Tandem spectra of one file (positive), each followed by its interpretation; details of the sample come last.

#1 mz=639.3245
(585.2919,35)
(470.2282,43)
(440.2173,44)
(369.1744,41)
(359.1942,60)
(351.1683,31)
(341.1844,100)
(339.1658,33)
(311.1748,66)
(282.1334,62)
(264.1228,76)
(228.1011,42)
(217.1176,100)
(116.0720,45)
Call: Ion C30H47N4O11+, likely [M+H]+ of C30H46N4O11; structure open. Confidence 0.90. RT 3.4 min.
Structure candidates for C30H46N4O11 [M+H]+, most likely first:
  CC(C)CC(NC(=O)C(Cc1ccccc1)NCC(=O)C(O)C(O)C(O)CO)C(=O)NC(C(=O)N1CCCC1C(=O)O)C(C)O (in silico), p=0.15
  something else, p=0.85

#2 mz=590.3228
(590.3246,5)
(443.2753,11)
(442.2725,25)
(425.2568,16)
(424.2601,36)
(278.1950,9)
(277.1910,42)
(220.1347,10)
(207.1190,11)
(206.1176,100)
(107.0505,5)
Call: Ion C34H44N3O6+, likely [M+H]+ of C34H43N3O6; structure open. A better scan would help confirm this. Confidence 0.84. RT 4.4 min.
Structure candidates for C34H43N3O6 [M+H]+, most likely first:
  O=C(CCc1ccc(O)cc1)NCCCCN(CCCNC(=O)CCc1ccc(O)cc1)C(=O)CCc1ccc(O)cc1 (in silico), p=0.16
  something else, p=0.84

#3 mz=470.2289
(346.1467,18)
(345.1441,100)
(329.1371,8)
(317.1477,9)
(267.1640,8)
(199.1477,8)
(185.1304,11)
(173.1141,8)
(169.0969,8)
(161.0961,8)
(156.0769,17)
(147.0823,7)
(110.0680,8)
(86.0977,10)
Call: Unassigned. RT 4.5 min.

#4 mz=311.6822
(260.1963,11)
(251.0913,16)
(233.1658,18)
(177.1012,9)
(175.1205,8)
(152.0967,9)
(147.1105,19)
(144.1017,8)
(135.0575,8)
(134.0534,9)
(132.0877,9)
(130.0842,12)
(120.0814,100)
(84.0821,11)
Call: No confident match or formula. RT 3.2 min.

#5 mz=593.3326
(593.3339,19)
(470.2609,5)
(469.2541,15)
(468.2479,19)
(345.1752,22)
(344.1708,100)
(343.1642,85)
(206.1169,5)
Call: Ion C33H45N4O6+, likely [M+H]+ of C33H44N4O6; structure open. Class: Tetrapyrroles and derivatives. Confidence 0.88. RT 4.5 min.
Structure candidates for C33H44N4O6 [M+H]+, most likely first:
  CCC1=C(C)C(=O)NC1CC1=NC(=Cc2[nH]c(CC3NC(=O)C(CC)C3C)c(C)c2CCC(=O)O)C(CCC(=O)O)=C1C (in silico), p=0.12
  CCC=C(C)C(Cc1[nH]c(C=C2N=C(CC3NC(=O)C(C)=C3CC)C(C)=C2CCC(=O)O)c(CCC(=O)O)c1C)NC=O, p=0.04
  something else, p=0.84

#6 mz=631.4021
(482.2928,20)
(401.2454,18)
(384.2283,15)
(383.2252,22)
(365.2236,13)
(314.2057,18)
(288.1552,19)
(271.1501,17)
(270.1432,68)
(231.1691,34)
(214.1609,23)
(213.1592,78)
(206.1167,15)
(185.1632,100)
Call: [M+H]+ of C29H54N6O9; a weak lead is CC(C)CC(N)C(=O)NC(C(=O)NC(C(=O)NC(C(=O)NC(CO)C(=O)NC(CC(C)C)C(=O)O)C(C)C)C(C)O)C(C)C or something close to it. Confidence 0.50. RT 3.8 min.

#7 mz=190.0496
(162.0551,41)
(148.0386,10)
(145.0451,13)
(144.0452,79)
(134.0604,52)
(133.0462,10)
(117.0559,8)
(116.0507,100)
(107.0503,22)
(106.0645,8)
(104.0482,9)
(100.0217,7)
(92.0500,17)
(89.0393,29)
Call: Ion formula C10H8NO3+; adduct and structure open. Another ion of the same compound would help confirm this. Confidence 0.98. RT 2.8 min.

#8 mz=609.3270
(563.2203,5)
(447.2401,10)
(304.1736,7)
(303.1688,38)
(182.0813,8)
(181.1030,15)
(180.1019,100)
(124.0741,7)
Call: Ion C33H45N4O7+, likely [M+H]+ of C33H44N4O7; structure open. Class: Tetrapyrroles and derivatives. Confidence 0.83. RT 4.7 min.
Structure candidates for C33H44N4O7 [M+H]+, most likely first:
  CCC1=C(C)C(Cc2[nH]c(Cc3[nH]c(CC4NC(=O)C(C)=C4CCO)c(C)c3CCC(=O)O)c(CCC(=O)O)c2C)NC1=O, p=0.30
  CC=C1C(=O)NC(Cc2[nH]c(Cc3[nH]c(=CC4NC(=O)C(C)C4CC)c(=CO)c3CCC(=O)O)c(CCC(=O)O)c2C)C1C, p=0.04
  CCC1C(=O)NC(Cc2[nH]c(Cc3[nH]c(C=C4NC(=O)C(C)C4CC)c(C)c3CCC(=O)O)c(CCC(=O)O)c2C)C1=CO, p=0.04
  something else, p=0.62

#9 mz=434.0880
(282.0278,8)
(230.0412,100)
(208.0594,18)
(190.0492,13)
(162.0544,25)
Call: Candidate ion formulas, none certain: C20H20NO8S+ (100% of fragment height). RT 2.8 min.

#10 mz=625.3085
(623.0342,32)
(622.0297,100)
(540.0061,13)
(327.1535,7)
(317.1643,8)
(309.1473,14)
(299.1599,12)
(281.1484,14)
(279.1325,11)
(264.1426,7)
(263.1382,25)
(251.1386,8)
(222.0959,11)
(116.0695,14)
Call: Ion C29H45N4O11+, likely [M+H]+ of C29H44N4O11; structure open. Much of the strong signal is not assigned to this ion. RT 3.8 min.

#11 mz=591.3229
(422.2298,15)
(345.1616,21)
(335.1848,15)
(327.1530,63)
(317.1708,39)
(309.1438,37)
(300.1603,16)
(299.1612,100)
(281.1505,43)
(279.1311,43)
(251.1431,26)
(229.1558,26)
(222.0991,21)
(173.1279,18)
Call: Ion C26H47N4O11+, likely [M+H]+ of C26H46N4O11; structure open. Confidence 0.73. RT 3.5 min.

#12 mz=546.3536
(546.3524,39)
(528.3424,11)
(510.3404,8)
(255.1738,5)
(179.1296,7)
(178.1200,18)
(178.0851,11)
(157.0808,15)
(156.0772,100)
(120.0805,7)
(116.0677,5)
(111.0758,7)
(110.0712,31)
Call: [M+H]+ of C30H47N3O6; probably His-CA, CC(CCC(=O)NC(Cc1cnc[nH]1)C(=O)O)C1CCC2C3C(O)CC4CC(O)CCC4(C)C3CC(O)C12C or a near isomer. Confidence 0.78. RT 4.3 min.
Structure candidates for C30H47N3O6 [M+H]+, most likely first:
  His-CA, CC(CCC(=O)NC(Cc1cnc[nH]1)C(=O)O)C1CCC2C3C(O)CC4CC(O)CCC4(C)C3CC(O)C12C, p=0.20
  CC(CCC(=O)NC(Cc1c[nH]cn1)C(=O)O)C1C(O)CC2C3C(O)CC4CC(O)CCC4(C)C3CCC21C (in silico), p=0.05
  His-bMCA, CC(CCC(=O)NC(Cc1cnc[nH]1)C(=O)O)C1CCC2C3C(O)C(O)C4CC(O)CCC4(C)C3CCC12C (in silico), p=0.04
  something else, p=0.71

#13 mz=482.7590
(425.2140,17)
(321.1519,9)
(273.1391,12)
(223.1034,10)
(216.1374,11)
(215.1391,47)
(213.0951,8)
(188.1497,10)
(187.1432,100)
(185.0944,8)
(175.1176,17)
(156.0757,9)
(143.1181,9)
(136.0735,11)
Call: Low-mass fragments fit 156.0757 C6H10N3O2+, 143.1181 C7H15N2O+. RT 3.6 min.

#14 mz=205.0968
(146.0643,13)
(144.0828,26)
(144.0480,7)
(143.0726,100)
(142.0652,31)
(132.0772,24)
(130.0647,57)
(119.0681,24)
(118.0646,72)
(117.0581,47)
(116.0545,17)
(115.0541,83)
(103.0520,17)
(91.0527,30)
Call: Tentative composition C11H13N2O2+. The call may need more than this one scan. Confidence 0.57. RT 2.3 min.

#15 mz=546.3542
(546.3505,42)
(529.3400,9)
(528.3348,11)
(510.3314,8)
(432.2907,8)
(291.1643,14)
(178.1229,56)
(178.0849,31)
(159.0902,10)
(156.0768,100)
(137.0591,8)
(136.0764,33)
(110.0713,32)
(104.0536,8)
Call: Ion C30H48N3O6+, likely [M+H]+ of C30H47N3O6; structure open. Confidence 0.73. RT 4.2 min.

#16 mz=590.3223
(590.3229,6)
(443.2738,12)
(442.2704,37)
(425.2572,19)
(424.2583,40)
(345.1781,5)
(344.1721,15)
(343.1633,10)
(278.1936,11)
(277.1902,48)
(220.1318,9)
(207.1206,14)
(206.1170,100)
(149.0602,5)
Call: Tentative composition C34H44N3O6+. Confidence 0.57. RT 4.5 min.
Structure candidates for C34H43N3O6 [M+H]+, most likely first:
  O=C(CCc1ccc(O)cc1)NCCCCN(CCCNC(=O)CCc1ccc(O)cc1)C(=O)CCc1ccc(O)cc1 (in silico), p=0.14
  something else, p=0.86

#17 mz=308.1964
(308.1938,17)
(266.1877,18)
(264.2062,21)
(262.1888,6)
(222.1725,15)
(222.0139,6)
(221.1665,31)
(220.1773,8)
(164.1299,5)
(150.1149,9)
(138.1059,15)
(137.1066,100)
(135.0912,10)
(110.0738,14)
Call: Ion C16H26N3O3+, likely [M+H]+ of C16H25N3O3; structure open. Confidence 0.83. RT 2.5 min.

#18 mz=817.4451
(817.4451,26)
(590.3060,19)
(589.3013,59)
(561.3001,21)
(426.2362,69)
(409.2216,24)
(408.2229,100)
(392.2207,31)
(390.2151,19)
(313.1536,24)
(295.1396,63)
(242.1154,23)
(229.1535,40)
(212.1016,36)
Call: Unassigned. RT 4.0 min.

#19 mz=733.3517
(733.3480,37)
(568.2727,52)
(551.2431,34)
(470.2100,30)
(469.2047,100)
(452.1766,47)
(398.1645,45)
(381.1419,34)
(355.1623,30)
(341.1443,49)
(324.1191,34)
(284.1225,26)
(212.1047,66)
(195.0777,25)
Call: Tentative composition C33H49N8O11+. Confidence 0.70. RT 3.5 min.
Structure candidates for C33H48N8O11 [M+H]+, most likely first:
  CC(NC(=O)CNC(=O)C(CCC(=O)O)NC(=O)C1CCCN1C(=O)C(N)CC(N)=O)C(=O)NC(C(=O)NC(Cc1ccccc1)C(=O)O)C(C)C (in silico), p=0.10
  something else, p=0.90

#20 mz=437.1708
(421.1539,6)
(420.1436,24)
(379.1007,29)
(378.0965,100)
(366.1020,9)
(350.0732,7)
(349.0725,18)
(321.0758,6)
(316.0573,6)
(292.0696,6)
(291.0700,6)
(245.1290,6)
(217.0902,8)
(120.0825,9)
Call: Precursor loses NH3 to 420.1436, C3H9N to 378.0965. RT 4.1 min.

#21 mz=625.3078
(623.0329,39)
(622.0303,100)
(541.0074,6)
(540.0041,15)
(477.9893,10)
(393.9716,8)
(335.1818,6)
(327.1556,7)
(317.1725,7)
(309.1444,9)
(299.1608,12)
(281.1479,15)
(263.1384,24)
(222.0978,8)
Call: Ion C29H45N4O11+, likely [M+H]+ of C29H44N4O11; structure open. Much of the strong signal is not assigned to this ion. RT 3.8 min.

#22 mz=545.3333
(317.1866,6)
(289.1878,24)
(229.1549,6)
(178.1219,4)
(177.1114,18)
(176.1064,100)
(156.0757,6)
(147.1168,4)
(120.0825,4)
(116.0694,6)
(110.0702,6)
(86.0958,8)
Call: Ion C29H45N4O6+, likely [M+H]+ of C29H44N4O6; structure open. Confidence 0.74. RT 4.4 min.

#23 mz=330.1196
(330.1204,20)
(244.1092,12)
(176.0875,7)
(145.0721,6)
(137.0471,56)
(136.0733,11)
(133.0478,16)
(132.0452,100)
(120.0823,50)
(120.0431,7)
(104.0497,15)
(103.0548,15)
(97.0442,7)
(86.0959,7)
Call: Ion formula C15H16N5O4+; adduct and structure open. RT 3.0 min.

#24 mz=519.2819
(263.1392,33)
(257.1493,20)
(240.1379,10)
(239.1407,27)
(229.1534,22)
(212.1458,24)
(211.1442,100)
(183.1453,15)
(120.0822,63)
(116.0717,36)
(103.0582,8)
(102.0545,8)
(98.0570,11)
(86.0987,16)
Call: Ion C26H39N4O7+, likely [M+H]+ of C26H38N4O7; structure open. Class: Carboxylic acids and derivatives. Confidence 0.89. RT 3.6 min.

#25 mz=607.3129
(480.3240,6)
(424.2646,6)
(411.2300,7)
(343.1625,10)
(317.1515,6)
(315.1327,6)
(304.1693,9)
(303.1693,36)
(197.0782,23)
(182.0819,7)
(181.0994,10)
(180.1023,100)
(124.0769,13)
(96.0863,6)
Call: Ion C33H43N4O7+, likely [M+H]+ of C33H42N4O7; structure open. Class: Tetrapyrroles and derivatives. A better scan would help confirm this. Confidence 0.78. RT 4.6 min.

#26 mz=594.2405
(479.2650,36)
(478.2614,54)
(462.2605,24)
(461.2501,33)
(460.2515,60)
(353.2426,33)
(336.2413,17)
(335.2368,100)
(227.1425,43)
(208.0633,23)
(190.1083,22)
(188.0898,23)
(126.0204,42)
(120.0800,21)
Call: Ion C26H44NO10S2+, likely [M+H]+ of C26H43NO10S2; structure open. Class: Steroids and steroid derivatives. Confidence 0.70. RT 4.1 min.
Structure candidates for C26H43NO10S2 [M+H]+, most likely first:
  Taurocholenate sulfate, CC(C=CC(=O)NCCS(=O)(=O)O)C1CCC2C3C(O)CC4CC(OS(=O)(=O)O)CCC4(C)C3CC(O)C12C, p=0.06
  CC(CCC(=O)NCCS(=O)(=O)O)C1CCC2C3C(O)C=C4CC(OS(=O)(=O)O)CCC4(C)C3CC(O)C12C, p=0.06
  something else, p=0.88

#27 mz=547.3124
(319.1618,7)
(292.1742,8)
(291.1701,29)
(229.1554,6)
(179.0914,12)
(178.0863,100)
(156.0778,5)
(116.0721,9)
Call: Ion C28H43N4O7+, likely [M+H]+ of C28H42N4O7; structure open. Confidence 0.77. RT 4.1 min.

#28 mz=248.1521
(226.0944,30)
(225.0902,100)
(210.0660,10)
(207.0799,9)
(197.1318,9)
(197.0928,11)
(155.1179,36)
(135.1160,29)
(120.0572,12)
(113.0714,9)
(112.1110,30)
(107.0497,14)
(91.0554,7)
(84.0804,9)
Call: Low-mass fragments fit 155.1179 C8H15N2O+, 113.0714 C5H9N2O+, 112.1110 C7H14N+, 84.0804 C5H10N+. RT 3.3 min.

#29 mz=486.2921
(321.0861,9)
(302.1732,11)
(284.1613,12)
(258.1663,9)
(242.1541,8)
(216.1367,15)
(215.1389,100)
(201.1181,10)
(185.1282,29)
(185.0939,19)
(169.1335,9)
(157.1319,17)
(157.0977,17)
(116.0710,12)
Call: Ion C22H40N5O7+, likely [M+H]+ of C22H39N5O7; structure open. Class: Polypeptides. A better scan would help confirm this. Confidence 0.92. RT 3.1 min.
Structure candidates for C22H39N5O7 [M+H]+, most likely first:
  CC(C)CC(N)C(=O)NC(C)C(=O)NC(CO)C(=O)N1CCCC1C(=O)NC(C(=O)O)C(C)C (in silico), p=0.08
  CC(C)CC(NC(=O)C(C)N)C(=O)NC(CO)C(=O)N1CCCC1C(=O)NC(C(=O)O)C(C)C (in silico), p=0.03
  something else, p=0.89

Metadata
Organism: Mus musculus
Acquired on: maXis
Preparation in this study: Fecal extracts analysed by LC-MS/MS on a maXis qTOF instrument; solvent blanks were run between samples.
This injection: material: feces; time: before antibiotics; treatment: antibiotics (ampicillin, vancomycin, neomycin, metronidazole) and bile acid gavage; method: maXis qTOF, LC-MS/MS
Study: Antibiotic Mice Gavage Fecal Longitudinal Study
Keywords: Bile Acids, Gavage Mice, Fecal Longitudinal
